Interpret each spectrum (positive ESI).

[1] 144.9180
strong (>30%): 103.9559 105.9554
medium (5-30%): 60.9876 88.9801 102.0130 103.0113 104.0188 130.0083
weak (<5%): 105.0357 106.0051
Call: Likely inorganic or metal-containing ion. RT 274 s.

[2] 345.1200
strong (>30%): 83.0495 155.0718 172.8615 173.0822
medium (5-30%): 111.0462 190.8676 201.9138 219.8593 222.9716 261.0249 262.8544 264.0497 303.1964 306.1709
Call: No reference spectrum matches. No confident formula. RT 280 s.

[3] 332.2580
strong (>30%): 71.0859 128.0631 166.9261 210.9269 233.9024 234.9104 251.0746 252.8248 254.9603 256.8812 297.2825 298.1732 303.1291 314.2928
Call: Best ion formula, uncertain: C21H34NO2+. A better scan would help confirm this. RT 283 s.

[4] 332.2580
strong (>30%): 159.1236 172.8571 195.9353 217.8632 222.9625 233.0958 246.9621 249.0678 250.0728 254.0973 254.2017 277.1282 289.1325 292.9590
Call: Best ion formula, uncertain: C21H34NO2+. A better scan would help confirm this. RT 284 s.

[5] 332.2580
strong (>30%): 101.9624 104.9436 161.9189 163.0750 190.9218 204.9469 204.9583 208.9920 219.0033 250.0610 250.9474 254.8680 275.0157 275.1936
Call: Best ion formula, uncertain: C21H34NO2+. A better scan would help confirm this. Much of the strong signal is not assigned to this ion. RT 284 s.

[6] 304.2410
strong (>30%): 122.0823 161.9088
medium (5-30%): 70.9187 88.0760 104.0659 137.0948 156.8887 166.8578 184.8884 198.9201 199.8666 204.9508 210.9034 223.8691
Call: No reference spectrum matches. No confident formula. RT 285 s.

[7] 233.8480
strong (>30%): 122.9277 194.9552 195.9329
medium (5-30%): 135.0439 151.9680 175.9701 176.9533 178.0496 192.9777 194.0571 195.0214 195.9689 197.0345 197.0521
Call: Best ion formula, uncertain: C4BrCl2NNa+. A better scan would help confirm this. Much of the strong signal is not assigned to this ion. RT 285 s.

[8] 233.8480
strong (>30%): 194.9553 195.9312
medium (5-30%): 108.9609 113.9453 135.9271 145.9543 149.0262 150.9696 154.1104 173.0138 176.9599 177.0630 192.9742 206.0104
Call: Best ion formula, uncertain: C4BrCl2NNa+. A better scan would help confirm this. Much of the strong signal is not assigned to this ion. RT 285 s.

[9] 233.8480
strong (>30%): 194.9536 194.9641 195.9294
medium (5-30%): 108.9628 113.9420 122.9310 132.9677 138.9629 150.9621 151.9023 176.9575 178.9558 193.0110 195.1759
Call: Likely inorganic or metal-containing ion. RT 286 s.

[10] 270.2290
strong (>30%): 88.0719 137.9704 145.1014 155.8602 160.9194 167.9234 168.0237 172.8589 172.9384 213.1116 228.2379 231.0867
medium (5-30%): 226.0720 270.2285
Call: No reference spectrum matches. No confident formula. RT 286 s.

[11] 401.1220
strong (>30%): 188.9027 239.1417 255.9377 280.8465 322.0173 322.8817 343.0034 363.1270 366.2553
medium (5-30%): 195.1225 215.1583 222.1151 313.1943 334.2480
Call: Best ion formula, uncertain: C19H22NaO8+. RT 287 s.

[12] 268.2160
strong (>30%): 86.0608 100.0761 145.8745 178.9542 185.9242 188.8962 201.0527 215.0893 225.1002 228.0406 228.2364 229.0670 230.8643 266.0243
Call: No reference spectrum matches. No confident formula. RT 289 s.

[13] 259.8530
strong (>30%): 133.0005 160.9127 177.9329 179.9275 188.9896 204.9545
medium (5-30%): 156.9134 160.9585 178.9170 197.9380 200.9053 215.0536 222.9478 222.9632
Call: Likely inorganic or metal-containing ion. RT 289 s.

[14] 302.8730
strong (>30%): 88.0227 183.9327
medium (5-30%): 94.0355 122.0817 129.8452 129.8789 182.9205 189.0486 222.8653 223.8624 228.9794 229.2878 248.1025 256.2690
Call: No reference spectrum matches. No confident formula. RT 290 s.

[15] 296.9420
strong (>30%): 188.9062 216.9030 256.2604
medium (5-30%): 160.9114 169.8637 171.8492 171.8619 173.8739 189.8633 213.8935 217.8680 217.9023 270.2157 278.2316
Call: Likely inorganic or metal-containing ion. RT 296 s.

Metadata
Instrument: Xevo TQ MS
Run type: blank
Project: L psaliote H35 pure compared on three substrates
Keywords: Hyperparasite fungi
